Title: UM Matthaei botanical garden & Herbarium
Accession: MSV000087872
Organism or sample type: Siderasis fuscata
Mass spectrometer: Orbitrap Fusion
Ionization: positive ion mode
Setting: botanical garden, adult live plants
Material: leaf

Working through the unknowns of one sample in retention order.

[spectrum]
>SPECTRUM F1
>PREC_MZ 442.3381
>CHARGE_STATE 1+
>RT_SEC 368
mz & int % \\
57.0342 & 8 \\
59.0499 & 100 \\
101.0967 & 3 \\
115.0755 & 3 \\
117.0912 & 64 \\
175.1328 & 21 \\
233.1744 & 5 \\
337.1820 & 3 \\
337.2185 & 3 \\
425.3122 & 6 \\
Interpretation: Likely PPG (7), CC(O)COC(C)COC(C)COC(C)COC(C)COC(C)COC(C)CO (C21H44O8, [M+NH4]+). Estimated probability 0.86.
Fragment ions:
  425.3122 C21H45O8+
  233.1744 C12H25O4+
  175.1328 C9H19O3+
  117.0912 C6H13O2+
  59.0499 C3H7O+
  57.0342 C3H5O+
Possible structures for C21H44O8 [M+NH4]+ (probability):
  0.86 PPG (7), CC(O)COC(C)COC(C)COC(C)COC(C)COC(C)COC(C)CO
  0.03 CC(O)COCC(C)OCC(C)OCC(C)OCC(C)OCC(C)OCC(C)O
  0.11 other

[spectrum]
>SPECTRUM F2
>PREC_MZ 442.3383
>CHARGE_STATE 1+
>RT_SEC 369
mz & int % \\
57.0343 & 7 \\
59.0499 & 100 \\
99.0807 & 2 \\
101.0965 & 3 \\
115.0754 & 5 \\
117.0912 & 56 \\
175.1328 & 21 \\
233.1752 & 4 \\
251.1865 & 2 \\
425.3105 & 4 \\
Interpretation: Likely PPG (7), CC(O)COC(C)COC(C)COC(C)COC(C)COC(C)COC(C)CO (C21H44O8, [M+NH4]+). Likely class: Organooxygen compounds. Estimated probability 0.86.
Fragment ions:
  425.3105 C21H45O8+
  175.1328 C9H19O3+
  117.0912 C6H13O2+
  115.0754 C6H11O2+
  59.0499 C3H7O+
  57.0343 C3H5O+
Possible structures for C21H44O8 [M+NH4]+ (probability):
  0.86 PPG (7), CC(O)COC(C)COC(C)COC(C)COC(C)COC(C)COC(C)CO
  0.03 CC(O)COCC(C)OCC(C)OCC(C)OCC(C)OCC(C)OCC(C)O
  0.11 other

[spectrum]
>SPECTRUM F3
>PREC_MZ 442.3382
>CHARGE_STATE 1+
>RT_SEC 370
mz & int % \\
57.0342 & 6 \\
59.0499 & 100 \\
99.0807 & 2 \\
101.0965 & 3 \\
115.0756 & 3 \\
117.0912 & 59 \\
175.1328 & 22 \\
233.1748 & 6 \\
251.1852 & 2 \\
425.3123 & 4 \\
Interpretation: Likely PPG (7), CC(O)COC(C)COC(C)COC(C)COC(C)COC(C)COC(C)CO (C21H44O8, [M+NH4]+). Estimated probability 0.86.
Fragment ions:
  233.1748 C12H25O4+
  175.1328 C9H19O3+
  117.0912 C6H13O2+
  59.0499 C3H7O+
  57.0342 C3H5O+
Possible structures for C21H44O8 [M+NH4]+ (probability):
  0.86 PPG (7), CC(O)COC(C)COC(C)COC(C)COC(C)COC(C)COC(C)CO
  0.03 CC(O)COCC(C)OCC(C)OCC(C)OCC(C)OCC(C)OCC(C)O
  0.11 other

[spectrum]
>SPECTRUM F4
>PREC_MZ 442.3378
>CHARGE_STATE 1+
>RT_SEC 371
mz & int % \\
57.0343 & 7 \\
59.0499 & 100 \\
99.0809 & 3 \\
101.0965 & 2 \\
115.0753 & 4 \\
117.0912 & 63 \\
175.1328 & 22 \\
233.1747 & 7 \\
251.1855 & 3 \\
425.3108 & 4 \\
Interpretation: Likely PPG (7), CC(O)COC(C)COC(C)COC(C)COC(C)COC(C)COC(C)CO (C21H44O8, [M+NH4]+). Estimated probability 0.86.
Fragment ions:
  425.3108 C21H45O8+
  233.1747 C12H25O4+
  175.1328 C9H19O3+
  117.0912 C6H13O2+
  59.0499 C3H7O+
  57.0343 C3H5O+
Possible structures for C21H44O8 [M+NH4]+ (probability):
  0.86 PPG (7), CC(O)COC(C)COC(C)COC(C)COC(C)COC(C)COC(C)CO
  0.03 CC(O)COCC(C)OCC(C)OCC(C)OCC(C)OCC(C)OCC(C)O
  0.11 other

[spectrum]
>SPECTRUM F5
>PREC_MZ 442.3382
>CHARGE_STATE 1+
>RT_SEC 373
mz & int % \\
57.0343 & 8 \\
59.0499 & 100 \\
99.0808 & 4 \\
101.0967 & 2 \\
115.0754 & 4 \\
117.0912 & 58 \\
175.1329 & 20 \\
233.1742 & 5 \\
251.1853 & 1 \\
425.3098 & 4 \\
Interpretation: Likely PPG (7), CC(O)COC(C)COC(C)COC(C)COC(C)COC(C)COC(C)CO (C21H44O8, [M+NH4]+). Likely class: Organooxygen compounds. Estimated probability 0.86.
Fragment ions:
  233.1742 C12H25O4+
  175.1329 C9H19O3+
  117.0912 C6H13O2+
  59.0499 C3H7O+
  57.0343 C3H5O+
Possible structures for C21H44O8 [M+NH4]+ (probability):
  0.86 PPG (7), CC(O)COC(C)COC(C)COC(C)COC(C)COC(C)COC(C)CO
  0.03 CC(O)COCC(C)OCC(C)OCC(C)OCC(C)OCC(C)OCC(C)O
  0.11 other

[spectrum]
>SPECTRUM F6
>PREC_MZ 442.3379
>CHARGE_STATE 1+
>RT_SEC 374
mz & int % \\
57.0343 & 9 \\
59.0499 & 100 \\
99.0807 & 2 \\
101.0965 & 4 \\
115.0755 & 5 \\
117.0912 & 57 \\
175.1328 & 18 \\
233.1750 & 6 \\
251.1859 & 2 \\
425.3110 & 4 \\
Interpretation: Likely PPG (7), CC(O)COC(C)COC(C)COC(C)COC(C)COC(C)COC(C)CO (C21H44O8, [M+NH4]+). Likely class: Organooxygen compounds. Estimated probability 0.86.
Fragment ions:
  233.1750 C12H25O4+
  175.1328 C9H19O3+
  117.0912 C6H13O2+
  115.0755 C6H11O2+
  59.0499 C3H7O+
  57.0343 C3H5O+
Possible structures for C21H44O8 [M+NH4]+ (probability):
  0.86 PPG (7), CC(O)COC(C)COC(C)COC(C)COC(C)COC(C)COC(C)CO
  0.03 CC(O)COCC(C)OCC(C)OCC(C)OCC(C)OCC(C)OCC(C)O
  0.11 other

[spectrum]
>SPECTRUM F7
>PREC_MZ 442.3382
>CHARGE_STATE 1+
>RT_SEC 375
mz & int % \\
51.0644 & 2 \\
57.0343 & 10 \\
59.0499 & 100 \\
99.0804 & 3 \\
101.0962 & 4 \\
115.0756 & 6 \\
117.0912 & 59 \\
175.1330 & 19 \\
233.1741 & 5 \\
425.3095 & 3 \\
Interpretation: Likely PPG (7), CC(O)COC(C)COC(C)COC(C)COC(C)COC(C)COC(C)CO (C21H44O8, [M+NH4]+). Likely class: Organooxygen compounds. Estimated probability 0.86.
Fragment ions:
  233.1741 C12H25O4+
  175.1330 C9H19O3+
  117.0912 C6H13O2+
  115.0756 C6H11O2+
  59.0499 C3H7O+
  57.0343 C3H5O+
Possible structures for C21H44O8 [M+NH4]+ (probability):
  0.86 PPG (7), CC(O)COC(C)COC(C)COC(C)COC(C)COC(C)COC(C)CO
  0.03 CC(O)COCC(C)OCC(C)OCC(C)OCC(C)OCC(C)OCC(C)O
  0.11 other

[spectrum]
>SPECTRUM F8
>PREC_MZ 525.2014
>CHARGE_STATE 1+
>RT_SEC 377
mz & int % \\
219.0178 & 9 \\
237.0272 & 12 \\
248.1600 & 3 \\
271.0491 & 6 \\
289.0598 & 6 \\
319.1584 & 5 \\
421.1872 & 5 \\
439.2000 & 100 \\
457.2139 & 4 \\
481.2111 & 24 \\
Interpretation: Losses from the precursor: CO2 to 481.2111, C3H2O3 to 439.2000. No confident formula. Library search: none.

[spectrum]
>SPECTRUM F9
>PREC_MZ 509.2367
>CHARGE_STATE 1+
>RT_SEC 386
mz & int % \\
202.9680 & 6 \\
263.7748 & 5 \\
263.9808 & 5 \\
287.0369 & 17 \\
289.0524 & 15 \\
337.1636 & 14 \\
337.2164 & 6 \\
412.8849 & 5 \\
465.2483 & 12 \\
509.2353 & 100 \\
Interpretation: Likely formula C24H38O10 ([M+Na]+, ion C24H38NaO10+). This scan alone may not settle the call. Estimated probability 0.90.
Fragment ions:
  509.2353 C24H38NaO10+ precursor
  465.2483 C23H38NaO8+
  337.2164 C23H29O2+
  289.0524 C9H14NaO9+
  287.0369 C9H12NaO9+

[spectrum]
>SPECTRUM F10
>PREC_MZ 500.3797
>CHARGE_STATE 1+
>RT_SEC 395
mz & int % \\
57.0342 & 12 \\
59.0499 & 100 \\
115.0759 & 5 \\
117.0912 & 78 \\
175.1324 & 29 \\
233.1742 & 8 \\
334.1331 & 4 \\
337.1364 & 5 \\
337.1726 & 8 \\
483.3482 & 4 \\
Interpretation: Likely PPG (8), CC(O)COC(C)COC(C)COC(C)COC(C)COC(C)COC(C)COC(C)CO (C24H50O9, [M+NH4]+). Estimated probability 0.72.
Fragment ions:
  233.1742 C12H25O4+
  175.1324 C9H19O3+
  117.0912 C6H13O2+
  115.0759 C6H11O2+
  59.0499 C3H7O+
  57.0342 C3H5O+
Possible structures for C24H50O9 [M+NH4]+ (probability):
  0.72 PPG (8), CC(O)COC(C)COC(C)COC(C)COC(C)COC(C)COC(C)COC(C)CO
  0.06 CC(O)COC(C)COC(C)COC(C)COCC(C)OCC(C)OCC(C)OCC(C)O
  0.22 other

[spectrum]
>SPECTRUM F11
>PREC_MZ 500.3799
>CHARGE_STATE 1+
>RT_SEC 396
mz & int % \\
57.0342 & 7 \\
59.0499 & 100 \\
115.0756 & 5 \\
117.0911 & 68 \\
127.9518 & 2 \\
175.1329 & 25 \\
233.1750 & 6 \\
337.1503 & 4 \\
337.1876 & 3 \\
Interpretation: Likely PPG (8), CC(O)COC(C)COC(C)COC(C)COC(C)COC(C)COC(C)COC(C)CO (C24H50O9, [M+NH4]+). Estimated probability 0.72.
Fragment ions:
  233.1750 C12H25O4+
  175.1329 C9H19O3+
  117.0911 C6H13O2+
  115.0756 C6H11O2+
  59.0499 C3H7O+
  57.0342 C3H5O+
Possible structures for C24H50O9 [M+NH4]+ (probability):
  0.72 PPG (8), CC(O)COC(C)COC(C)COC(C)COC(C)COC(C)COC(C)COC(C)CO
  0.06 CC(O)COC(C)COC(C)COC(C)COCC(C)OCC(C)OCC(C)OCC(C)O
  0.22 other

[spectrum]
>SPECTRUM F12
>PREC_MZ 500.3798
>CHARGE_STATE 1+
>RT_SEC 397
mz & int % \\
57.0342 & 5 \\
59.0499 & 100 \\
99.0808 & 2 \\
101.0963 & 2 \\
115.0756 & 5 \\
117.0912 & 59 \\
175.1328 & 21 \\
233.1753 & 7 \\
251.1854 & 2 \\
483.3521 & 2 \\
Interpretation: Likely PPG (8), CC(O)COC(C)COC(C)COC(C)COC(C)COC(C)COC(C)COC(C)CO (C24H50O9, [M+NH4]+). Estimated probability 0.72.
Fragment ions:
  233.1753 C12H25O4+
  175.1328 C9H19O3+
  117.0912 C6H13O2+
  115.0756 C6H11O2+
  59.0499 C3H7O+
  57.0342 C3H5O+
Possible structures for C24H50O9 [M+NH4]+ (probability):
  0.72 PPG (8), CC(O)COC(C)COC(C)COC(C)COC(C)COC(C)COC(C)COC(C)CO
  0.06 CC(O)COC(C)COC(C)COC(C)COCC(C)OCC(C)OCC(C)OCC(C)O
  0.22 other

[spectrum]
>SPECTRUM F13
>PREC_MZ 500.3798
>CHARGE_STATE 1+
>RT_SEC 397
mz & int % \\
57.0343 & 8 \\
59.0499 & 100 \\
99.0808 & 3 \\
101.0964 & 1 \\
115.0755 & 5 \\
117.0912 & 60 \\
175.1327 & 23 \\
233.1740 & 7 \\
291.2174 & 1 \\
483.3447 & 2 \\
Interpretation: Likely PPG (8), CC(O)COC(C)COC(C)COC(C)COC(C)COC(C)COC(C)COC(C)CO (C24H50O9, [M+NH4]+). Estimated probability 0.72.
Fragment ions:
  233.1740 C12H25O4+
  175.1327 C9H19O3+
  117.0912 C6H13O2+
  115.0755 C6H11O2+
  59.0499 C3H7O+
  57.0343 C3H5O+
Possible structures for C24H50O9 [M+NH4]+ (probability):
  0.72 PPG (8), CC(O)COC(C)COC(C)COC(C)COC(C)COC(C)COC(C)COC(C)CO
  0.06 CC(O)COC(C)COC(C)COC(C)COCC(C)OCC(C)OCC(C)OCC(C)O
  0.22 other

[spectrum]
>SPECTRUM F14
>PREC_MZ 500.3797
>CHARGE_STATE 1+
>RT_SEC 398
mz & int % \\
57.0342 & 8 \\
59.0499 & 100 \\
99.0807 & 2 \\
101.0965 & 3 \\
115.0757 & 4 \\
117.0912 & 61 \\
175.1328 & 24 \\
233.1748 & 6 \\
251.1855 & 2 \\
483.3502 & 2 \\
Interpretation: Likely PPG (8), CC(O)COC(C)COC(C)COC(C)COC(C)COC(C)COC(C)COC(C)CO (C24H50O9, [M+NH4]+). Likely class: Organooxygen compounds. Estimated probability 0.72.
Fragment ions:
  233.1748 C12H25O4+
  175.1328 C9H19O3+
  117.0912 C6H13O2+
  115.0757 C6H11O2+
  59.0499 C3H7O+
  57.0342 C3H5O+
Possible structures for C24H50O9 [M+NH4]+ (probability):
  0.72 PPG (8), CC(O)COC(C)COC(C)COC(C)COC(C)COC(C)COC(C)COC(C)CO
  0.06 CC(O)COC(C)COC(C)COC(C)COCC(C)OCC(C)OCC(C)OCC(C)O
  0.22 other

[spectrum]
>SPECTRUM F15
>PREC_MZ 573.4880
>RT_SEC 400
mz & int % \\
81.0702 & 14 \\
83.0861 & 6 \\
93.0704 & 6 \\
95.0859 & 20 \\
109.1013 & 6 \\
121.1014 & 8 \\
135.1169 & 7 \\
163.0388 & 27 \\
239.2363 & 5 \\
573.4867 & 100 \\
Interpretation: Best ion formula, uncertain: C37H65O4+.
Fragment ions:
  573.4867 C37H65O4+ precursor
  239.2363 C16H31O+
  163.0388 C9H7O3+
  135.1169 C10H15+
  121.1014 C9H13+
  109.1013 C8H13+
  95.0859 C7H11+
  93.0704 C7H9+
  83.0861 C6H11+
  81.0702 C6H9+

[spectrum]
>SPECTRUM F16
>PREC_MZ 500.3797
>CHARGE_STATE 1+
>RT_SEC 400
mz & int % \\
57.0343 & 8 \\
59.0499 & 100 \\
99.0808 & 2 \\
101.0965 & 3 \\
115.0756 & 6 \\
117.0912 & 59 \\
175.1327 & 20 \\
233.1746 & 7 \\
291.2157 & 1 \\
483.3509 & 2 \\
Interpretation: Likely PPG (8), CC(O)COC(C)COC(C)COC(C)COC(C)COC(C)COC(C)COC(C)CO (C24H50O9, [M+NH4]+). Estimated probability 0.72.
Fragment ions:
  233.1746 C12H25O4+
  175.1327 C9H19O3+
  117.0912 C6H13O2+
  115.0756 C6H11O2+
  59.0499 C3H7O+
  57.0343 C3H5O+
Possible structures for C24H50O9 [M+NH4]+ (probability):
  0.72 PPG (8), CC(O)COC(C)COC(C)COC(C)COC(C)COC(C)COC(C)COC(C)CO
  0.06 CC(O)COC(C)COC(C)COC(C)COCC(C)OCC(C)OCC(C)OCC(C)O
  0.22 other

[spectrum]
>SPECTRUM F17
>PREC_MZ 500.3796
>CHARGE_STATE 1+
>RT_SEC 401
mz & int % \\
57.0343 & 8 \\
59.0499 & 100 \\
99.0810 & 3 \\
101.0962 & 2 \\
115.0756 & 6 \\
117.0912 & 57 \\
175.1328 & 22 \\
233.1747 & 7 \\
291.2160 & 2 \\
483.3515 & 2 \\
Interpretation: Likely PPG (8), CC(O)COC(C)COC(C)COC(C)COC(C)COC(C)COC(C)COC(C)CO (C24H50O9, [M+NH4]+). Estimated probability 0.72.
Fragment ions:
  233.1747 C12H25O4+
  175.1328 C9H19O3+
  117.0912 C6H13O2+
  115.0756 C6H11O2+
  59.0499 C3H7O+
  57.0343 C3H5O+
Possible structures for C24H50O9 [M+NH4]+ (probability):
  0.72 PPG (8), CC(O)COC(C)COC(C)COC(C)COC(C)COC(C)COC(C)COC(C)CO
  0.06 CC(O)COC(C)COC(C)COC(C)COCC(C)OCC(C)OCC(C)OCC(C)O
  0.22 other

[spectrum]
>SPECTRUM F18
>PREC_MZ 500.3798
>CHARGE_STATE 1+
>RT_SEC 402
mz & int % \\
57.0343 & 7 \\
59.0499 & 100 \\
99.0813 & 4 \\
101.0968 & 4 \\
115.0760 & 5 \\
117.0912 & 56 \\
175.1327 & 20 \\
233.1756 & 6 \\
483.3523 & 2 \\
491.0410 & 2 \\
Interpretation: Likely PPG (8), CC(O)COC(C)COC(C)COC(C)COC(C)COC(C)COC(C)COC(C)CO (C24H50O9, [M+NH4]+). Likely class: Organooxygen compounds. Estimated probability 0.72.
Fragment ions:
  233.1756 C12H25O4+
  175.1327 C9H19O3+
  117.0912 C6H13O2+
  115.0760 C6H11O2+
  59.0499 C3H7O+
  57.0343 C3H5O+
Possible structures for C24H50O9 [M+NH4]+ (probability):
  0.72 PPG (8), CC(O)COC(C)COC(C)COC(C)COC(C)COC(C)COC(C)COC(C)CO
  0.06 CC(O)COC(C)COC(C)COC(C)COCC(C)OCC(C)OCC(C)OCC(C)O
  0.22 other

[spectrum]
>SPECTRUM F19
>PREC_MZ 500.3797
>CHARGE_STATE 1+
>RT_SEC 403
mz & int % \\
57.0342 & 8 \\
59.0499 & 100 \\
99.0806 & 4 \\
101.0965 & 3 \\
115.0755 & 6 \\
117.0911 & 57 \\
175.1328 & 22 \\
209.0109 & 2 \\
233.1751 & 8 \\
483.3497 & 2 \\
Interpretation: Likely PPG (8), CC(O)COC(C)COC(C)COC(C)COC(C)COC(C)COC(C)COC(C)CO (C24H50O9, [M+NH4]+). Estimated probability 0.72.
Fragment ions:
  233.1751 C12H25O4+
  175.1328 C9H19O3+
  117.0911 C6H13O2+
  115.0755 C6H11O2+
  99.0806 C6H11O+
  59.0499 C3H7O+
  57.0342 C3H5O+
Possible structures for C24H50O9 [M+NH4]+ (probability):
  0.72 PPG (8), CC(O)COC(C)COC(C)COC(C)COC(C)COC(C)COC(C)COC(C)CO
  0.06 CC(O)COC(C)COC(C)COC(C)COCC(C)OCC(C)OCC(C)OCC(C)O
  0.22 other

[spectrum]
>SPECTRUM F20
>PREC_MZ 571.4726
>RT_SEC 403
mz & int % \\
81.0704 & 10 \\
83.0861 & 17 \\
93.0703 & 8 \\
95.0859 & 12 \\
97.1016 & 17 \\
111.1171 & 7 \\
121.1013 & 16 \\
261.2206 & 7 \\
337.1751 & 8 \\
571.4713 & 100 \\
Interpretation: Best ion formula, uncertain: C37H63O4+.
Fragment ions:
  571.4713 C37H63O4+ precursor
  261.2206 C18H29O+
  121.1013 C9H13+
  111.1171 C8H15+
  97.1016 C7H13+
  95.0859 C7H11+
  93.0703 C7H9+
  83.0861 C6H11+
  81.0704 C6H9+

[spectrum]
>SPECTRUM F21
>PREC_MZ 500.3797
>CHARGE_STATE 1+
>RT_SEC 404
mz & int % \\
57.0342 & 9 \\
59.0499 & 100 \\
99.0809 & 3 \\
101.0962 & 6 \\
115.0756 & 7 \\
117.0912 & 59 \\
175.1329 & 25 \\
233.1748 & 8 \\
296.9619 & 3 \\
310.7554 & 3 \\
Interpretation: Likely PPG (8), CC(O)COC(C)COC(C)COC(C)COC(C)COC(C)COC(C)COC(C)CO (C24H50O9, [M+NH4]+). Estimated probability 0.72.
Fragment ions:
  233.1748 C12H25O4+
  175.1329 C9H19O3+
  117.0912 C6H13O2+
  115.0756 C6H11O2+
  101.0962 C6H13O+
  59.0499 C3H7O+
  57.0342 C3H5O+
Possible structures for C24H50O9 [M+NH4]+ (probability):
  0.72 PPG (8), CC(O)COC(C)COC(C)COC(C)COC(C)COC(C)COC(C)COC(C)CO
  0.06 CC(O)COC(C)COC(C)COC(C)COCC(C)OCC(C)OCC(C)OCC(C)O
  0.22 other

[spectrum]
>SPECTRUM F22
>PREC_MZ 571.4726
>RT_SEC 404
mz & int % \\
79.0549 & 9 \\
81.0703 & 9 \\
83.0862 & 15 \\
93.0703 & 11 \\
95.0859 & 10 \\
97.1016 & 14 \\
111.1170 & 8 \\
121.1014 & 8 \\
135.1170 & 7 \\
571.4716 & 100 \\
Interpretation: Best ion formula, uncertain: C37H63O4+.
Fragment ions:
  571.4716 C37H63O4+ precursor
  135.1170 C10H15+
  121.1014 C9H13+
  111.1170 C8H15+
  97.1016 C7H13+
  95.0859 C7H11+
  93.0703 C7H9+
  83.0862 C6H11+
  81.0703 C6H9+
  79.0549 C6H7+

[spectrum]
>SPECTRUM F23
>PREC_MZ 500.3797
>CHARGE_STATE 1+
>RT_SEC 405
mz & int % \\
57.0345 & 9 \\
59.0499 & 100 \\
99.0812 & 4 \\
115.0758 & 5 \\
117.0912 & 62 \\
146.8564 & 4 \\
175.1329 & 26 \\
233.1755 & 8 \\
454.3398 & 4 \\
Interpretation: Likely PPG (8), CC(O)COC(C)COC(C)COC(C)COC(C)COC(C)COC(C)COC(C)CO (C24H50O9, [M+NH4]+). Estimated probability 0.72.
Fragment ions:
  233.1755 C12H25O4+
  175.1329 C9H19O3+
  117.0912 C6H13O2+
  115.0758 C6H11O2+
  59.0499 C3H7O+
  57.0345 C3H5O+
Possible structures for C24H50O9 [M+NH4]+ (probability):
  0.72 PPG (8), CC(O)COC(C)COC(C)COC(C)COC(C)COC(C)COC(C)COC(C)CO
  0.06 CC(O)COC(C)COC(C)COC(C)COCC(C)OCC(C)OCC(C)OCC(C)O
  0.22 other

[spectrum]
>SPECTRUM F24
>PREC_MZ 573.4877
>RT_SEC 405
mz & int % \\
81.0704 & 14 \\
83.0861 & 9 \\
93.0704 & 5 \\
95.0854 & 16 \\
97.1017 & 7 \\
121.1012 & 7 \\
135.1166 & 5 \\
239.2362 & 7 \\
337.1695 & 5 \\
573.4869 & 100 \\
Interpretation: Best ion formula, uncertain: C37H65O4+.
Fragment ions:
  573.4869 C37H65O4+ precursor
  239.2362 C16H31O+
  135.1166 C10H15+
  121.1012 C9H13+
  97.1017 C7H13+
  95.0854 C7H11+
  93.0704 C7H9+
  83.0861 C6H11+
  81.0704 C6H9+

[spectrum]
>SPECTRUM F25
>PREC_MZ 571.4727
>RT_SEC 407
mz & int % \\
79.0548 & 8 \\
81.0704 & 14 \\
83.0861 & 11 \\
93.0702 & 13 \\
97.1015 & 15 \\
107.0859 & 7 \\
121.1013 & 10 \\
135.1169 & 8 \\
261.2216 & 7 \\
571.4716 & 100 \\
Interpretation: Best ion formula, uncertain: C37H63O4+.
Fragment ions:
  571.4716 C37H63O4+ precursor
  261.2216 C18H29O+
  135.1169 C10H15+
  121.1013 C9H13+
  107.0859 C8H11+
  97.1015 C7H13+
  93.0702 C7H9+
  83.0861 C6H11+
  81.0704 C6H9+
  79.0548 C6H7+

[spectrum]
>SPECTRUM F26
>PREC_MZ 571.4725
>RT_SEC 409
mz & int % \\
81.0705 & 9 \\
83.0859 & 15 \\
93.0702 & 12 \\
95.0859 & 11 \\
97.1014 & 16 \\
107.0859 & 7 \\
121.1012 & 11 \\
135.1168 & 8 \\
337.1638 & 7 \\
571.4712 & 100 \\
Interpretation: Best ion formula, uncertain: C37H63O4+.
Fragment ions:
  571.4712 C37H63O4+ precursor
  135.1168 C10H15+
  121.1012 C9H13+
  107.0859 C8H11+
  97.1014 C7H13+
  95.0859 C7H11+
  93.0702 C7H9+
  83.0859 C6H11+
  81.0705 C6H9+

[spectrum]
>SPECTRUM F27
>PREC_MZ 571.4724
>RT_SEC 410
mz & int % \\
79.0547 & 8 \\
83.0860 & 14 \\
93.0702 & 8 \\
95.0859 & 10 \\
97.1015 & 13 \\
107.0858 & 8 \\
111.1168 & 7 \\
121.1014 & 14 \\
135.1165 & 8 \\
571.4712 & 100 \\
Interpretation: Best ion formula, uncertain: C37H63O4+.
Fragment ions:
  571.4712 C37H63O4+ precursor
  135.1165 C10H15+
  121.1014 C9H13+
  111.1168 C8H15+
  107.0858 C8H11+
  97.1015 C7H13+
  95.0859 C7H11+
  93.0702 C7H9+
  83.0860 C6H11+
  79.0547 C6H7+

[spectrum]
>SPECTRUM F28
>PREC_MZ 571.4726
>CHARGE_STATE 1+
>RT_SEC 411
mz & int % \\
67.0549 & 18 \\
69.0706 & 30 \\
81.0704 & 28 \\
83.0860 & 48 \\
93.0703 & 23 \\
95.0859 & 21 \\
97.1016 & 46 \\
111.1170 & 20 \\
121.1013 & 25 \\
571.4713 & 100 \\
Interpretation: Best ion formula, uncertain: C37H63O4+.
Fragment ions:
  571.4713 C37H63O4+ precursor
  121.1013 C9H13+
  111.1170 C8H15+
  97.1016 C7H13+
  95.0859 C7H11+
  93.0703 C7H9+
  83.0860 C6H11+
  81.0704 C6H9+
  69.0706 C5H9+
  67.0549 C5H7+

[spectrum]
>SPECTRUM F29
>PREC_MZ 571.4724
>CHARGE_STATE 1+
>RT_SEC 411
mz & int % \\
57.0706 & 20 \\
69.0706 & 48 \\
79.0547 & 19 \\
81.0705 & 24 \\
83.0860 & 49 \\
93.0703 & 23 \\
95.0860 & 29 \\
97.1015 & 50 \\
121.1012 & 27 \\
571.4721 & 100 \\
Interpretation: Best ion formula, uncertain: C37H63O4+.
Fragment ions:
  571.4721 C37H63O4+ precursor
  121.1012 C9H13+
  97.1015 C7H13+
  95.0860 C7H11+
  93.0703 C7H9+
  83.0860 C6H11+
  81.0705 C6H9+
  79.0547 C6H7+
  69.0706 C5H9+
  57.0706 C4H9+

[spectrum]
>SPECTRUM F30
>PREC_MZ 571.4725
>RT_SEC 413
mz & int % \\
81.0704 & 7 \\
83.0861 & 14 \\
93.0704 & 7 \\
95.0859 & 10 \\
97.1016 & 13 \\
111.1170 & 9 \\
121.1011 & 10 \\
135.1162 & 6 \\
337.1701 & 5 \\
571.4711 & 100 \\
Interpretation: Best ion formula, uncertain: C37H63O4+.
Fragment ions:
  571.4711 C37H63O4+ precursor
  135.1162 C10H15+
  121.1011 C9H13+
  111.1170 C8H15+
  97.1016 C7H13+
  95.0859 C7H11+
  93.0704 C7H9+
  83.0861 C6H11+
  81.0704 C6H9+

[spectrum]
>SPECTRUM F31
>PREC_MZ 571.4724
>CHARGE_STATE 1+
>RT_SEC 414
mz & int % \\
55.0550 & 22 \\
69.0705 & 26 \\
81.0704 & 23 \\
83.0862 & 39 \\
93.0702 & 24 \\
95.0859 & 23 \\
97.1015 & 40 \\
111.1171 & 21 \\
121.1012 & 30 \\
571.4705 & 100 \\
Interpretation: Best ion formula, uncertain: C37H63O4+.
Fragment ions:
  571.4705 C37H63O4+ precursor
  121.1012 C9H13+
  111.1171 C8H15+
  97.1015 C7H13+
  95.0859 C7H11+
  93.0702 C7H9+
  83.0862 C6H11+
  81.0704 C6H9+
  69.0705 C5H9+
  55.0550 C4H7+

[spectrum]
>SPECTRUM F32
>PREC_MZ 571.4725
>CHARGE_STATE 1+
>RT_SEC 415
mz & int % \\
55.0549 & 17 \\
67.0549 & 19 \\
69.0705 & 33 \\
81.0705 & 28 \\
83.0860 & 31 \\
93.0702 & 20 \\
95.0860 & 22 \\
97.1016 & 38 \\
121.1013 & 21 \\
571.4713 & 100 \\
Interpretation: Best ion formula, uncertain: C37H63O4+.
Fragment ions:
  571.4713 C37H63O4+ precursor
  121.1013 C9H13+
  97.1016 C7H13+
  95.0860 C7H11+
  93.0702 C7H9+
  83.0860 C6H11+
  81.0705 C6H9+
  69.0705 C5H9+
  67.0549 C5H7+
  55.0549 C4H7+

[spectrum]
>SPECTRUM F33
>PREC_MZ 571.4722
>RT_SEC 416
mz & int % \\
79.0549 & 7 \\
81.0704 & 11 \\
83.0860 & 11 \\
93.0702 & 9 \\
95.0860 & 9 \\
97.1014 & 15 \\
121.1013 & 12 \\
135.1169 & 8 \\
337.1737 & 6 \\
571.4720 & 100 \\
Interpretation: Best ion formula, uncertain: C37H63O4+.
Fragment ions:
  571.4720 C37H63O4+ precursor
  135.1169 C10H15+
  121.1013 C9H13+
  97.1014 C7H13+
  95.0860 C7H11+
  93.0702 C7H9+
  83.0860 C6H11+
  81.0704 C6H9+
  79.0549 C6H7+

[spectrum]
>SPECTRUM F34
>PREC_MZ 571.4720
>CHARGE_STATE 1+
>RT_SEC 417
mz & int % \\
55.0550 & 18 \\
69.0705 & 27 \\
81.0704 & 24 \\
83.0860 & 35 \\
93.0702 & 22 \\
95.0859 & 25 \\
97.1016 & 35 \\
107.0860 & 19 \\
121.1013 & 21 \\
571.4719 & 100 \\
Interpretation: Best ion formula, uncertain: C37H63O4+.
Fragment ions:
  571.4719 C37H63O4+ precursor
  121.1013 C9H13+
  107.0860 C8H11+
  97.1016 C7H13+
  95.0859 C7H11+
  93.0702 C7H9+
  83.0860 C6H11+
  81.0704 C6H9+
  69.0705 C5H9+
  55.0550 C4H7+
